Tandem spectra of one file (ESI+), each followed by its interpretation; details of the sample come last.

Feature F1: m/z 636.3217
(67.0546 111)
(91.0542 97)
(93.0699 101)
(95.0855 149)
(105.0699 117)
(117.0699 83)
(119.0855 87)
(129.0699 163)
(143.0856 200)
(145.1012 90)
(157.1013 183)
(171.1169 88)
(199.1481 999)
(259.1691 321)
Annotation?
Ranked ion formulas (unconfirmed): C29H50NO14+ 0.66. If right, neutral C29H46O14, [M+NH4]+. Assuming C29H50NO14+: assigned ions: 259.1691 C17H23O2+, 199.1481 C15H19+, 171.1169 C13H15+, 157.1013 C12H13+, 145.1012 C11H13+, 143.0856 C11H11+, 129.0699 C10H9+, 119.0855 C9H11+, 117.0699 C9H9+, 105.0699 C8H9+, 95.0855 C7H11+, 93.0699 C7H9+, 91.0542 C7H7+, 67.0546 C5H7+. Elutes at 335 s.

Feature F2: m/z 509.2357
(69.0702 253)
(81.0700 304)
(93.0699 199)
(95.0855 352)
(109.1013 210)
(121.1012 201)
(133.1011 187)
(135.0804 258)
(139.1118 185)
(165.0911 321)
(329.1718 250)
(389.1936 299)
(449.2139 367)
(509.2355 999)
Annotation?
C24H38NaO10+; most likely C24H38O10 as [M+Na]+. No structure assigned. Elutes at 337 s.
Assigned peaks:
- 69.0702 C5H9+
- 81.0700 C6H9+
- 93.0699 C7H9+
- 95.0855 C7H11+
- 109.1013 C8H13+
- 135.0804 C9H11O+
- 139.1118 C9H15O+
- 165.0911 C10H13O2+
- 329.1718 C18H26NaO4+
- 389.1936 C20H30NaO6+
- 449.2139 C22H34NaO8+ (C2H4O2 lost)
- 509.2355 C24H38NaO10+ (precursor)

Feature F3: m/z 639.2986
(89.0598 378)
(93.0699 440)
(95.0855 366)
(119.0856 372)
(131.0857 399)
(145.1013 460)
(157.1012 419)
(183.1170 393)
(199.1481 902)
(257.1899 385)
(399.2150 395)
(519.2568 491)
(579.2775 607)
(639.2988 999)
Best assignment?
C30H48NaO13+; most likely C30H48O13 as [M+Na]+. No structure assigned. This ion alone may not settle the call. Elutes at 338 s.
Assigned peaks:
- 89.0598 C4H9O2+
- 93.0699 C7H9+
- 95.0855 C7H11+
- 119.0856 C9H11+
- 131.0857 C10H11+
- 145.1013 C11H13+
- 157.1012 C12H13+
- 183.1170 C14H15+
- 199.1481 C15H19+
- 257.1899 C18H25O+
- 399.2150 C22H32NaO5+
- 579.2775 C28H44NaO11+ (C2H4O2 lost)
- 639.2988 C30H48NaO13+ (precursor)

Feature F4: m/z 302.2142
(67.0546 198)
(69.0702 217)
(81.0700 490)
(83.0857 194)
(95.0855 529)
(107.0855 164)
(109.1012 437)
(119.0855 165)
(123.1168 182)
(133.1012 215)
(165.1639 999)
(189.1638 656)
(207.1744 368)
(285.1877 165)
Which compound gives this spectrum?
Tentative composition C16H32NO2S+. Elutes at 338 s.
Assigned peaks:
- 67.0546 C5H7+
- 69.0702 C5H9+
- 81.0700 C6H9+
- 83.0857 C6H11+
- 95.0855 C7H11+
- 107.0855 C8H11+
- 109.1012 C8H13+
- 119.0855 C9H11+
- 123.1168 C9H15+
- 165.1639 C12H21+
- 189.1638 C14H21+
- 207.1744 C14H23O+ (C2H9NOS lost)
- 285.1877 C16H29O2S+ (NH3 lost)

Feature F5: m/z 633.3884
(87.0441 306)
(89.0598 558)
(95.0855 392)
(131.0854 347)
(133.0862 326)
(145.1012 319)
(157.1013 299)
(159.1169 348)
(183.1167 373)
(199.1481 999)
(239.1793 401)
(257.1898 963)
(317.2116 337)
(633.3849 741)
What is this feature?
Small ions: 159.1169 C12H15+, 157.1013 C12H13+, 145.1012 C11H13+, 131.0854 C10H11+, 95.0855 C7H11+, 89.0598 C4H9O2+, 87.0441 C4H7O2+. Possible markers: 89.0598 (polyethylene glycol unit). Elutes at 339 s.

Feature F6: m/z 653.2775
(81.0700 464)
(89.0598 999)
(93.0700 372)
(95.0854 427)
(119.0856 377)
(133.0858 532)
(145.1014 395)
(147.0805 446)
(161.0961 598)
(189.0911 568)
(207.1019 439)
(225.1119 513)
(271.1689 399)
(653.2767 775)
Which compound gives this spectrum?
Small ions: 145.1014 C11H13+, 119.0856 C9H11+, 95.0854 C7H11+, 93.0700 C7H9+, 89.0598 C4H9O2+, 81.0700 C6H9+. Possible markers: 89.0598 (polyethylene glycol unit). Ranked ion formulas (unconfirmed): C25H50O17P+ 0.20; C30H46NaO14+ 0.10. Elutes at 339 s.

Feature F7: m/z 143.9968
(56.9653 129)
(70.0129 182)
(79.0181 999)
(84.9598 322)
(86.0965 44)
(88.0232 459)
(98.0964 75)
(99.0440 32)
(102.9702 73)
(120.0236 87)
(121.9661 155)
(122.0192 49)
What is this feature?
Small ions: 79.0181 C5H3O+. Elutes at 339 s.

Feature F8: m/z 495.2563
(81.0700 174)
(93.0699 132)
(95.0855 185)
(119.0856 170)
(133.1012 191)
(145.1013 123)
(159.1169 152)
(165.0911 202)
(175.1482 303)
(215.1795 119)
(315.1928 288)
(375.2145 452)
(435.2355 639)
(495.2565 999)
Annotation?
C24H40NaO9+; most likely C24H40O9 as [M+Na]+. No structure assigned. Elutes at 339 s.
Assigned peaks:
- 81.0700 C6H9+
- 93.0699 C7H9+
- 95.0855 C7H11+
- 119.0856 C9H11+
- 145.1013 C11H13+
- 159.1169 C12H15+
- 165.0911 C10H13O2+
- 175.1482 C13H19+
- 215.1795 C16H23+
- 315.1928 C18H28NaO3+
- 375.2145 C20H32NaO5+
- 435.2355 C22H36NaO7+ (C2H4O2 lost)
- 495.2565 C24H40NaO9+ (precursor)

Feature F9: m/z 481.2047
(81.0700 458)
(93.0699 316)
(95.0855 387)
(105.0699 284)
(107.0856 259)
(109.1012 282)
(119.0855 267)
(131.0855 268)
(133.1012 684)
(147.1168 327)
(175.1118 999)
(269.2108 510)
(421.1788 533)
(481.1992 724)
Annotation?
Small ions: 147.1168 C11H15+, 131.0855 C10H11+, 119.0855 C9H11+, 109.1012 C8H13+, 107.0856 C8H11+, 105.0699 C8H9+, 95.0855 C7H11+, 93.0699 C7H9+, 81.0700 C6H9+. Elutes at 340 s.

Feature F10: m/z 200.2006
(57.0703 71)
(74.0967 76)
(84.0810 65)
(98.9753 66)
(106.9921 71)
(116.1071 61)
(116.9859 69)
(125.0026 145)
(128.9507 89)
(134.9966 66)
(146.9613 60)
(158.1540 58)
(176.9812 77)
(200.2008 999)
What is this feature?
Tentative composition C12H26NO+. Elutes at 340 s.

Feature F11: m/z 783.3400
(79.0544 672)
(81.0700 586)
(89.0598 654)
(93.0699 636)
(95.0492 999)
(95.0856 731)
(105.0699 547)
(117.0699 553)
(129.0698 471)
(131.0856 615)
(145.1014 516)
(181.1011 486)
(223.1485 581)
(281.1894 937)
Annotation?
Small ions: 145.1014 C11H13+, 131.0856 C10H11+, 129.0698 C10H9+, 117.0699 C9H9+, 105.0699 C8H9+, 95.0856 C7H11+, 95.0492 C6H7O+, 93.0699 C7H9+, 89.0598 C4H9O2+, 81.0700 C6H9+, 79.0544 C6H7+. Possible markers: 89.0598 (polyethylene glycol unit). Elutes at 341 s.

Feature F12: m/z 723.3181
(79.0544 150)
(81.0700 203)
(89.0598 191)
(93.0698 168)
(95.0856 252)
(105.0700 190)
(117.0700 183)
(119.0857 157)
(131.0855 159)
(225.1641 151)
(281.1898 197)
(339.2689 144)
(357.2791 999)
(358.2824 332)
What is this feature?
C34H52NaO15+; most likely C34H52O15 as [M+Na]+. No structure assigned. This ion alone may not settle the call. Elutes at 341 s.
Assigned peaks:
- 79.0544 C6H7+
- 81.0700 C6H9+
- 89.0598 C4H9O2+
- 93.0698 C7H9+
- 95.0856 C7H11+
- 105.0700 C8H9+
- 117.0700 C9H9+
- 119.0857 C9H11+
- 131.0855 C10H11+
- 225.1641 C17H21+
- 281.1898 C20H25O+
- 339.2689 C24H35O+
- 357.2791 C24H37O2+

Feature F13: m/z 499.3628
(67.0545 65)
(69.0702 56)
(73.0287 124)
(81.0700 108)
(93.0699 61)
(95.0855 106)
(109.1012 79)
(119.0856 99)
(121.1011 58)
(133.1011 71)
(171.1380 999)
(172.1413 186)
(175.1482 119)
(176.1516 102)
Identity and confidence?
Tentative composition C28H51O7+. This ion alone may not settle the call. Elutes at 342 s.
Assigned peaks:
- 67.0545 C5H7+
- 69.0702 C5H9+
- 73.0287 C3H5O2+
- 81.0700 C6H9+
- 93.0699 C7H9+
- 95.0855 C7H11+
- 109.1012 C8H13+
- 119.0856 C9H11+
- 171.1380 C10H19O2+
- 175.1482 C13H19+

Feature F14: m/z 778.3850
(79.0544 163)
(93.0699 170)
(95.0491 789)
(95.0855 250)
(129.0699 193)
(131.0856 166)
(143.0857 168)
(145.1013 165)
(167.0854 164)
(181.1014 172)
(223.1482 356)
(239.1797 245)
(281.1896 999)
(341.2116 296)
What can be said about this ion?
Tentative composition C36H60NO17+. Elutes at 342 s.
Assigned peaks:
- 79.0544 C6H7+
- 93.0699 C7H9+
- 95.0491 C6H7O+
- 95.0855 C7H11+
- 129.0699 C10H9+
- 131.0856 C10H11+
- 143.0857 C11H11+
- 145.1013 C11H13+
- 167.0854 C13H11+
- 181.1014 C14H13+
- 223.1482 C17H19+
- 239.1797 C18H23+
- 281.1896 C20H25O+
- 341.2116 C22H29O3+

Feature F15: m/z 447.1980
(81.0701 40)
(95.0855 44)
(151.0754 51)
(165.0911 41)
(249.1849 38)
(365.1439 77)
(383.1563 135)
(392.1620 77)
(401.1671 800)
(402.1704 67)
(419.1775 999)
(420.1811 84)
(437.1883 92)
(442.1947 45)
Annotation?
Ranked ion formulas (unconfirmed): C19H31N2O10+ 0.12. Elutes at 343 s.

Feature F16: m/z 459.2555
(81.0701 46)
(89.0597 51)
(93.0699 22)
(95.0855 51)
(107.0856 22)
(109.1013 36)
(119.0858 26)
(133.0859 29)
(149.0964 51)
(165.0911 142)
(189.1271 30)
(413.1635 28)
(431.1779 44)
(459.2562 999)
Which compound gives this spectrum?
C21H40NaO9+; most likely C21H40O9 as [M+Na]+. No structure assigned. This ion alone may not settle the call. Elutes at 343 s.
Assigned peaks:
- 81.0701 C6H9+
- 89.0597 C4H9O2+
- 93.0699 C7H9+
- 95.0855 C7H11+
- 107.0856 C8H11+
- 109.1013 C8H13+
- 119.0858 C9H11+
- 149.0964 C10H13O+
- 165.0911 C10H13O2+
- 189.1271 C13H17O+
- 459.2562 C21H40NaO9+ (precursor)

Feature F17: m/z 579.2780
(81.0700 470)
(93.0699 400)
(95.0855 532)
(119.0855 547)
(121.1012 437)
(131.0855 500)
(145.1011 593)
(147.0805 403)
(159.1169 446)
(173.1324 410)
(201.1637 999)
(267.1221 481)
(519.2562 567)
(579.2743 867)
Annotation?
Mass differences fit C2H4O2 to 519.2562. Small ions: 173.1324 C13H17+, 159.1169 C12H15+, 145.1011 C11H13+, 131.0855 C10H11+, 119.0855 C9H11+, 95.0855 C7H11+, 93.0699 C7H9+, 81.0700 C6H9+. Ranked ion formulas (unconfirmed): C28H44NaO11+ 0.26. Elutes at 343 s.

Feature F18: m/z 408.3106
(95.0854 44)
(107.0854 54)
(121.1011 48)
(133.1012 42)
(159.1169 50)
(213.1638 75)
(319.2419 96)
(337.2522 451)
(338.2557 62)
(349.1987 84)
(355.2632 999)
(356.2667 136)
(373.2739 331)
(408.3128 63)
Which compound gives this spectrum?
Tentatively 7alpha-hydroxy-3-oxo-5beta-cholan-24-oate, CC(CCC(=O)O)C1CCC2C3C(O)CC4CC(=O)CCC4(C)C3CCC12C or a related isomer (C24H38O4, [M+NH4]+). Elutes at 344 s.
Possible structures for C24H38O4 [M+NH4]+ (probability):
- Apocholic acid, CC(CCC(=O)O)C1CCC2=C3CCC4CC(O)CCC4(C)C3CC(O)C21C: 30%
- 7alpha-hydroxy-3-oxo-5beta-cholan-24-oate, CC(CCC(=O)O)C1CCC2C3C(O)CC4CC(=O)CCC4(C)C3CCC12C: 12%
- something else: 58%
Assigned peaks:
- 95.0854 C7H11+
- 107.0854 C8H11+
- 159.1169 C12H15+
- 213.1638 C16H21+
- 319.2419 C24H31+ (H11NO4 lost)
- 337.2522 C24H33O+ (H9NO3 lost)
- 355.2632 C24H35O2+ (2 H2O + NH3 lost)
- 373.2739 C24H37O3+ (H2O + NH3 lost)
- 408.3128 C24H42NO4+ (precursor)

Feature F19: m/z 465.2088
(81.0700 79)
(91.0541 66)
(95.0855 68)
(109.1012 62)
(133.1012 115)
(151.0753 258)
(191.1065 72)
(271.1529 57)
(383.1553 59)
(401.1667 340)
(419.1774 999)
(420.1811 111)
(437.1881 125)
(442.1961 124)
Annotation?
Small ions: 109.1012 C8H13+, 95.0855 C7H11+, 91.0541 C7H7+, 81.0700 C6H9+. Ranked ion formulas (unconfirmed): C19H33N2O11+ 0.16. Elutes at 344 s.

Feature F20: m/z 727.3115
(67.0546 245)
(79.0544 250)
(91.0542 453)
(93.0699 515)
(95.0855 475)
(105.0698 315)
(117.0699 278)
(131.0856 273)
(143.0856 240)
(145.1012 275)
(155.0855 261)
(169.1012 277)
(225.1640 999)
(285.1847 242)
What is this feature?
Small ions: 169.1012 C13H13+, 155.0855 C12H11+, 145.1012 C11H13+, 143.0856 C11H11+, 131.0856 C10H11+, 117.0699 C9H9+, 105.0698 C8H9+, 95.0855 C7H11+, 93.0699 C7H9+, 91.0542 C7H7+, 79.0544 C6H7+, 67.0546 C5H7+. Possible markers: 91.0542 (benzyl or tropylium). Ranked ion formulas (unconfirmed): C42H47O11+ 0.50; C30H51N2O18+ 0.31. Elutes at 345 s.

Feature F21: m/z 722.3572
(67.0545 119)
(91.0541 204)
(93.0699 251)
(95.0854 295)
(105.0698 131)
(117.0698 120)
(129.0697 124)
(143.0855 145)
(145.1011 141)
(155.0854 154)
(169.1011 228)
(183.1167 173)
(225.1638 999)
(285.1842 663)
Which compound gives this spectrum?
Small ions: 169.1011 C13H13+, 155.0854 C12H11+, 145.1011 C11H13+, 143.0855 C11H11+, 129.0697 C10H9+, 117.0698 C9H9+, 105.0698 C8H9+, 95.0854 C7H11+, 93.0699 C7H9+, 91.0541 C7H7+, 67.0545 C5H7+. Possible markers: 91.0541 (benzyl or tropylium). Ranked ion formulas (unconfirmed): C33H56NO16+ 0.26. Elutes at 345 s.

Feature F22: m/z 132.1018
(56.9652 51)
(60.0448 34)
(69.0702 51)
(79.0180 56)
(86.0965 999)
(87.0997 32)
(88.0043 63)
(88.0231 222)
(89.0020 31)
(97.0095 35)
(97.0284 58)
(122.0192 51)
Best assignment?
Tentatively Leucine, CC(C)CC(N)C(=O)O or a related isomer (C6H13NO2, [M+H]+). Elutes at 345 s.
Possible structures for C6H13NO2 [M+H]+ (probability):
- Leucine, CC(C)CC(N)C(=O)O: 50%
- Isoleucine, CCC(C)C(N)C(=O)O: 8%
- Norleucine, CCCCC(N)C(=O)O: 3%
- something else: 39%
Assigned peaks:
- 69.0702 C5H9+ (CH5NO2 lost)
- 86.0965 C5H12N+ (CH2O2 lost)

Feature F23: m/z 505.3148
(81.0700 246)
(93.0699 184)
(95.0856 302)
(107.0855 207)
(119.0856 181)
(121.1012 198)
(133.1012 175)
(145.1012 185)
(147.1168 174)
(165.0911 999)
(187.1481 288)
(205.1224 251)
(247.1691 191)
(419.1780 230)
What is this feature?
Small ions: 147.1168 C11H15+, 145.1012 C11H13+, 119.0856 C9H11+, 107.0855 C8H11+, 95.0856 C7H11+, 93.0699 C7H9+, 81.0700 C6H9+. Ranked ion formulas (unconfirmed): C29H45O7+ 0.27. Elutes at 345 s.

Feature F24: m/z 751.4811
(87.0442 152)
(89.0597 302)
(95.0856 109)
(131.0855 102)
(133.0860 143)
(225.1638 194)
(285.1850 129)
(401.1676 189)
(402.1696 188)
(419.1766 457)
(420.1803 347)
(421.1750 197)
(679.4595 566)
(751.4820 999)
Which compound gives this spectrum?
C36H72NaO14+; most likely C36H72O14 as [M+Na]+. No structure assigned. This ion alone may not settle the call. Elutes at 346 s.
Assigned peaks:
- 87.0442 C4H7O2+
- 89.0597 C4H9O2+
- 95.0856 C7H11+
- 131.0855 C10H11+
- 225.1638 C17H21+
- 285.1850 C19H25O2+
- 419.1766 C15H31O13+
- 679.4595 C33H68NaO12+ (C3H4O2 lost)
- 751.4820 C36H72NaO14+ (precursor)

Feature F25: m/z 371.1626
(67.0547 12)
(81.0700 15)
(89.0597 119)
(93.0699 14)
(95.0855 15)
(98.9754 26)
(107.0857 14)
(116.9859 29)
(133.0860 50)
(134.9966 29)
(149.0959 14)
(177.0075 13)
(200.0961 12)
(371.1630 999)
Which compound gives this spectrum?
Small ions: 107.0857 C8H11+, 95.0855 C7H11+, 93.0699 C7H9+, 89.0597 C4H9O2+, 81.0700 C6H9+, 67.0547 C5H7+. Possible markers: 89.0597 (polyethylene glycol unit). Elutes at 347 s.

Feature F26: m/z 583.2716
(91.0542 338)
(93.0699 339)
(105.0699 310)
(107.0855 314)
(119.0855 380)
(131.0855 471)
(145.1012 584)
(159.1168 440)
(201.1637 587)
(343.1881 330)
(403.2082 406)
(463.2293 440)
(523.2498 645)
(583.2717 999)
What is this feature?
C27H44NaO12+; most likely C27H44O12 as [M+Na]+. No structure assigned. This ion alone may not settle the call. Elutes at 347 s.
Assigned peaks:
- 91.0542 C7H7+
- 93.0699 C7H9+
- 105.0699 C8H9+
- 107.0855 C8H11+
- 119.0855 C9H11+
- 131.0855 C10H11+
- 145.1012 C11H13+
- 159.1168 C12H15+
- 201.1637 C15H21+
- 343.1881 C19H28NaO4+
- 403.2082 C21H32NaO6+
- 463.2293 C23H36NaO8+
- 523.2498 C25H40NaO10+ (C2H4O2 lost)
- 583.2717 C27H44NaO12+ (precursor)

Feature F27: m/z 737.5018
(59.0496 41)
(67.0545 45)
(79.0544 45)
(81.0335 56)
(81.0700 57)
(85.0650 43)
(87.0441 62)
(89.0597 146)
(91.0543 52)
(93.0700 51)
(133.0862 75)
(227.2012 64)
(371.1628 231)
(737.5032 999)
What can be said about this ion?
Tentative composition C36H74NaO13+. This ion alone may not settle the call. Elutes at 348 s.
Assigned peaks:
- 59.0496 C3H7O+
- 67.0545 C5H7+
- 79.0544 C6H7+
- 81.0335 C5H5O+
- 81.0700 C6H9+
- 85.0650 C5H9O+
- 87.0441 C4H7O2+
- 89.0597 C4H9O2+
- 91.0543 C7H7+
- 93.0700 C7H9+
- 227.2012 C14H27O2+
- 737.5032 C36H74NaO13+ (precursor)

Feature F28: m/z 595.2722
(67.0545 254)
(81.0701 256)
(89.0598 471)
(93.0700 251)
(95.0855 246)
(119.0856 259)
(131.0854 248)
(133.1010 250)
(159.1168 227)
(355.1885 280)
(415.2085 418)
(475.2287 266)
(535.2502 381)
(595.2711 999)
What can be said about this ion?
Tentative composition C28H44NaO12+. This ion alone may not settle the call. Elutes at 348 s.
Assigned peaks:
- 67.0545 C5H7+
- 81.0701 C6H9+
- 89.0598 C4H9O2+
- 93.0700 C7H9+
- 95.0855 C7H11+
- 119.0856 C9H11+
- 131.0854 C10H11+
- 159.1168 C12H15+
- 355.1885 C20H28NaO4+
- 415.2085 C22H32NaO6+
- 475.2287 C24H36NaO8+
- 535.2502 C26H40NaO10+ (C2H4O2 lost)
- 595.2711 C28H44NaO12+ (precursor)

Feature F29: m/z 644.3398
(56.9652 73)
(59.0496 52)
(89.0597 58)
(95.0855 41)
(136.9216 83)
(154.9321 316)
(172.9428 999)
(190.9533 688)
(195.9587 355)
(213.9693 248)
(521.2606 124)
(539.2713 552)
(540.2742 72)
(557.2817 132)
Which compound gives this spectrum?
Small ions: 89.0597 C4H9O2+, 59.0496 C3H7O+. Elutes at 349 s.

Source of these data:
Sample origin: Homo sapiens
Mass spectrometer: Q Exactive
Study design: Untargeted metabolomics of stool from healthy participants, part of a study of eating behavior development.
Sample: clinical group: healthy; method: C18 RP-UHPLC, Q Exactive, positive mode; material: stool; extract: ethanol-water (9:1)
Dataset: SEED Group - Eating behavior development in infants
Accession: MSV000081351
